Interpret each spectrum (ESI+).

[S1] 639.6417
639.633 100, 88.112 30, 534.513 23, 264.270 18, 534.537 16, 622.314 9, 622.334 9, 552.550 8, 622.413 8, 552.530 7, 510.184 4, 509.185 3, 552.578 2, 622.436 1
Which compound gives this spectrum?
Fragments with one fitting formula: 88.112 C5H14N+. Candidate ion formulas, none certain: C40H83N2O3+ 0.44. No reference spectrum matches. Eluted at 431 s.

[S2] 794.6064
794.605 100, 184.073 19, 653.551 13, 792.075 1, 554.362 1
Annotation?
C46H85NO7P+; most likely C46H84NO7P as [M+H]+. No structure assigned. Class: Glycerophospholipids. Eluted at 429 s.
Peak assignments: 794.605 precursor; 184.073 C5H15NO4P+

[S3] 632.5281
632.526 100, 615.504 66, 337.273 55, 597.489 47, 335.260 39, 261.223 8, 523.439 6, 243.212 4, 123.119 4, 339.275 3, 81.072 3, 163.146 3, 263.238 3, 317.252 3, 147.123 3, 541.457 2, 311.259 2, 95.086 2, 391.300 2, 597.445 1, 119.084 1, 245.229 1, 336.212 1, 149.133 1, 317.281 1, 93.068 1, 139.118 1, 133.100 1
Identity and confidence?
Ion formula C39H70NO5+; adduct and structure open. Class: Glycerolipids. Eluted at 418 s.
Peak assignments: 632.526 precursor; 597.489 C39H65O4+; 337.273 C21H37O3+; 263.238 C18H31O+; 243.212 C18H27+

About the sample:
Source: Homo sapiens
Study design: Serum from people with fatty liver disease (NAFLD/NASH) was collected at baseline and after 1 and 12 months of subcutaneous leptin treatment. The study asks how the serum metabolome changes during leptin administration.
Time: 1 month
Clinical group: fatty liver disease (NAFLD)
Treatment: subcutaneous leptin
Material: serum
Method: positive mode QTOF
Study: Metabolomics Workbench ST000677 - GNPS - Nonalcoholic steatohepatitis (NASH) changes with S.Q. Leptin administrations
